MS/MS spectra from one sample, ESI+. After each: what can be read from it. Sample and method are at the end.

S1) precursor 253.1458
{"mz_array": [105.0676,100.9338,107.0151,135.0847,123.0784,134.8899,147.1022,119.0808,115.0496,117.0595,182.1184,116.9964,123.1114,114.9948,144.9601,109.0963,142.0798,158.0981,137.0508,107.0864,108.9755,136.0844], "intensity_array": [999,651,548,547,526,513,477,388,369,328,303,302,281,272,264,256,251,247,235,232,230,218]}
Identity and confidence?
By mass alone: 147.1022 C7H15O3+. No formula scored well. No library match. tR 23.2 min.

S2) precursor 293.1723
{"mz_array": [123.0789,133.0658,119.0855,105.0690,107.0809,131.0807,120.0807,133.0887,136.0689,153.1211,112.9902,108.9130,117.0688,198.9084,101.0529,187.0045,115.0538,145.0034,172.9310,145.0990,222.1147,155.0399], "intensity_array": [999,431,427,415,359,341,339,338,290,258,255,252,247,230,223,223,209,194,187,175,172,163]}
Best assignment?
By mass alone: 120.0807 C8H10N+. No formula scored well. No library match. tR 25.2 min.

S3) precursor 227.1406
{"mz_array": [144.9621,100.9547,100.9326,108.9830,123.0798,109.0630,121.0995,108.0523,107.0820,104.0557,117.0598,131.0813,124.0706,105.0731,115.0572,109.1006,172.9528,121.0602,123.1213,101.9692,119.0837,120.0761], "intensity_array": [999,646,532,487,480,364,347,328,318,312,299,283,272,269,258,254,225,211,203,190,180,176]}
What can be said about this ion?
By mass alone: 131.0813 C5H11N2O2+, 107.0820 C3H11N2O2+. No formula scored well. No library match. tR 26.1 min.

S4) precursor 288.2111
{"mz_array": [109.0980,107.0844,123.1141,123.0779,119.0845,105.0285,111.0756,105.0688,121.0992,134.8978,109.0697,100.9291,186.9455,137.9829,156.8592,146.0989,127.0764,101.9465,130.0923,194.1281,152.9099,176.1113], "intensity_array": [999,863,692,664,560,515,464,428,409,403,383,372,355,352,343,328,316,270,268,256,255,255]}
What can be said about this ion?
No formula scored well. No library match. tR 24.8 min.

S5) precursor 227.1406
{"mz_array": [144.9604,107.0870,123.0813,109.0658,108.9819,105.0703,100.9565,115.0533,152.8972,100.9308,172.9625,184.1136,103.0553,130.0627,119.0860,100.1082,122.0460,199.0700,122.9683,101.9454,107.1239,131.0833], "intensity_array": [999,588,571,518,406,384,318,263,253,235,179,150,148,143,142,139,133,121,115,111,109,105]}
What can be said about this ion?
By mass alone: 119.0860 C9H11+, 105.0703 C8H9+. No formula scored well. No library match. tR 24.1 min.

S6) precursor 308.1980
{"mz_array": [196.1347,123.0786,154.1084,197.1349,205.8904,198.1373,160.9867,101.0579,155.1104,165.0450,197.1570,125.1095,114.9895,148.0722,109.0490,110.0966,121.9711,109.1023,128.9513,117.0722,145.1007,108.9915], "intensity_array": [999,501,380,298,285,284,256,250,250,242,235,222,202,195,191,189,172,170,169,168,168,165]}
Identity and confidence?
By mass alone: 110.0966 C7H12N+. No formula scored well. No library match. tR 23.5 min.

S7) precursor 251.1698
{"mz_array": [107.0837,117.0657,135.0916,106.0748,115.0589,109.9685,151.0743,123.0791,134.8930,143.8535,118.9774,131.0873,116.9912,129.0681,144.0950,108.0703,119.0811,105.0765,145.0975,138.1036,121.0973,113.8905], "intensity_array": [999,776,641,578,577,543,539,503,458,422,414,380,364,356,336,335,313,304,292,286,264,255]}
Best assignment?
By mass alone: 145.0975 C6H13N2O2+, 121.0973 C4H13N2O2+, 117.0657 C4H9N2O2+. No formula scored well. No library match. tR 23.9 min.

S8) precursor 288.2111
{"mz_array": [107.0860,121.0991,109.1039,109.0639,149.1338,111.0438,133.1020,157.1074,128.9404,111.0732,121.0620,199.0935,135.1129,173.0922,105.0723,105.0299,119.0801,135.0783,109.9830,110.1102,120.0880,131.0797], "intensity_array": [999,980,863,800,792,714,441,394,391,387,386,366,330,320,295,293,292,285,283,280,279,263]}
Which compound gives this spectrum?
No formula scored well. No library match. tR 23.8 min.

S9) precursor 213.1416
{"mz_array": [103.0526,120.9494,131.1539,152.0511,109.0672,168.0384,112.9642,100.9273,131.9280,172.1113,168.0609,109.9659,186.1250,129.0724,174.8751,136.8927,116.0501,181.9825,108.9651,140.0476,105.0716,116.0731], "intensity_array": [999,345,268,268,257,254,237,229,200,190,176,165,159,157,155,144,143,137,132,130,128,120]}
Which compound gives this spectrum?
No formula scored well. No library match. tR 25.2 min.

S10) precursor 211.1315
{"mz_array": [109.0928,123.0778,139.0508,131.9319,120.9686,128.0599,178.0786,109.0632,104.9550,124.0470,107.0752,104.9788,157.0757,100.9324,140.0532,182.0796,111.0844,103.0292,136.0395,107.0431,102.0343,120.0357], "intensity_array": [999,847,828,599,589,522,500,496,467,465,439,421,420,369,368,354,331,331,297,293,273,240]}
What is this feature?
By mass alone: 139.0508 C6H7N2O2+. No formula scored well. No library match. tR 23.6 min.

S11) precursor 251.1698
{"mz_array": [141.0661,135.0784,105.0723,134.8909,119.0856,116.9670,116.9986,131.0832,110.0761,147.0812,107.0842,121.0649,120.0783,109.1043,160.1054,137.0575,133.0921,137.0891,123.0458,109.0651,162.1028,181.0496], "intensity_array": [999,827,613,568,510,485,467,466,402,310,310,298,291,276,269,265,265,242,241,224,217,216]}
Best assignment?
Mass differences fit C3H9NO2 to 160.1054. No formula scored well. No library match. tR 23.5 min.

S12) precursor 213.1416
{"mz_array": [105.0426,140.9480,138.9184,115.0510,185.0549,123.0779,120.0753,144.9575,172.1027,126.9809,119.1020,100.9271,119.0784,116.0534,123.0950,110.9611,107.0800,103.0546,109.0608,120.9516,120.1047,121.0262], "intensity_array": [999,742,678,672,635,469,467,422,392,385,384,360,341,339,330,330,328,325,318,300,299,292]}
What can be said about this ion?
No formula scored well. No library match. tR 25.9 min.

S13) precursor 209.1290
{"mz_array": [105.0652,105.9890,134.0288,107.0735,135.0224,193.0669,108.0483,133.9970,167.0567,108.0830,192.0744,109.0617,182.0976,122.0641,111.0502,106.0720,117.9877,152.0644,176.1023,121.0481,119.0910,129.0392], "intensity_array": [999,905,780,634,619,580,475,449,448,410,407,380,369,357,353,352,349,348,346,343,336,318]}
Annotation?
Possibly a dimer of the ion at 105.0652. No formula scored well. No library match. tR 24.1 min.

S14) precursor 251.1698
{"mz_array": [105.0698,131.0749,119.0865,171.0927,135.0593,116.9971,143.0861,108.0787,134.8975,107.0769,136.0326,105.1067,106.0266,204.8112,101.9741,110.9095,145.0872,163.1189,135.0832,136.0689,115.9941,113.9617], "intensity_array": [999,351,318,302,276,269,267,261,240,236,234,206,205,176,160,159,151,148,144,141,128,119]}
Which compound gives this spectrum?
No formula scored well. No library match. tR 25.9 min.

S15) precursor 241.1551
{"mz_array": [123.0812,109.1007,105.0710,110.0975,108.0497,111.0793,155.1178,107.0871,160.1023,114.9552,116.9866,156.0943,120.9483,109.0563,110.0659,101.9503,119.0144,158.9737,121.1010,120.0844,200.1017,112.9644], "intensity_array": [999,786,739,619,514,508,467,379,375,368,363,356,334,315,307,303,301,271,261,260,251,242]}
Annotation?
Tentative composition C12H21N2O3+. A better scan would help confirm this. Some main peaks are unassigned, so the spectrum may be mixed. tR 25.9 min.

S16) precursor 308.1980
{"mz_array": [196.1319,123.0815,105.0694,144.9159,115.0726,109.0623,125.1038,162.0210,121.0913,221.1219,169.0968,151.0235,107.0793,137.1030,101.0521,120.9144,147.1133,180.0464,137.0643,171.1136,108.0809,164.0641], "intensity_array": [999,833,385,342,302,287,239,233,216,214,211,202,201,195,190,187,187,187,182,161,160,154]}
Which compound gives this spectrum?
By mass alone: 147.1133 C6H15N2O2+, 108.0809 C7H10N+. No formula scored well. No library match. tR 23.7 min.

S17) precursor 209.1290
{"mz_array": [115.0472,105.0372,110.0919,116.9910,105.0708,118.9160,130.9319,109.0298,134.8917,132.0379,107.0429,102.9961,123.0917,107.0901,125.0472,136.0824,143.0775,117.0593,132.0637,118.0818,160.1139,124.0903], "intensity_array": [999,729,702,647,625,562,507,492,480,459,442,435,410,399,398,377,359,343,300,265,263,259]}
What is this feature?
Tentative composition C11H17N2O2+. A better scan would help confirm this. Some main peaks are unassigned, so the spectrum may be mixed. tR 23.7 min.

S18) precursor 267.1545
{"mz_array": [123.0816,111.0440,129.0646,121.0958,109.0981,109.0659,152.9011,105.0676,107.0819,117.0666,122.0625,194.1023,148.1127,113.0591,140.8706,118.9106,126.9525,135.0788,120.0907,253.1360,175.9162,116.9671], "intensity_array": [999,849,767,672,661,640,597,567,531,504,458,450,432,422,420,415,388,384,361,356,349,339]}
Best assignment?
Mass differences fit C6H10O4 to 121.0958. By mass alone: 107.0819 C3H11N2O2+. No formula scored well. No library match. tR 25.3 min.

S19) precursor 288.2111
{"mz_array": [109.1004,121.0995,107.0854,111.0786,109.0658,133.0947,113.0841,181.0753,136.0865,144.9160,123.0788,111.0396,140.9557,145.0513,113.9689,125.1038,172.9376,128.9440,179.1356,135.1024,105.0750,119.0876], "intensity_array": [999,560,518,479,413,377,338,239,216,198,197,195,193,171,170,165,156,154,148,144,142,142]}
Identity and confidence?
No formula scored well. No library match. tR 25.7 min.

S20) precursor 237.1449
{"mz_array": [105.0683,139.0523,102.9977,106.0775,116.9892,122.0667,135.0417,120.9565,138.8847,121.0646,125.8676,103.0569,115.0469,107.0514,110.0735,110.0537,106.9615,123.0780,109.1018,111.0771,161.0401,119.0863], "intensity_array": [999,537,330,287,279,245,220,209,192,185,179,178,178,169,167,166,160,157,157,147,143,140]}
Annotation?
By mass alone: 109.1018 C8H13+. No formula scored well. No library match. tR 24.9 min.

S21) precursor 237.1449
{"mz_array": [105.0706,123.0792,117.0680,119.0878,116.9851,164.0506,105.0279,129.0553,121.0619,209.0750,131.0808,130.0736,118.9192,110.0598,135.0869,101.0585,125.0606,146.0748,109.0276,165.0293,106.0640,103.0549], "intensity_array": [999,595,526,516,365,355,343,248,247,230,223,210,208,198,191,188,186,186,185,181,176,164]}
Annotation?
No formula scored well. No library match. tR 25.7 min.

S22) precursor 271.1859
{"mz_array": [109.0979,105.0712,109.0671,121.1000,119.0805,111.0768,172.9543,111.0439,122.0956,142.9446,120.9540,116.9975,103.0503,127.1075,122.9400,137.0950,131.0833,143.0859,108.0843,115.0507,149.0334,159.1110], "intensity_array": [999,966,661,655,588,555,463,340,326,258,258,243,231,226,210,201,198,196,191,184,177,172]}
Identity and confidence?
No formula scored well. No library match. tR 24.5 min.

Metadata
Listed for the study as a whole: rat, mouse
Instrument: 6530 QTOF/MS
Preparation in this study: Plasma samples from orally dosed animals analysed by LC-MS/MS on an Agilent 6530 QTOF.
Sample metadata: time: 2 h; material: plasma
Project: sildenafil oral dosing in vivo data at rat, mouse
Accession: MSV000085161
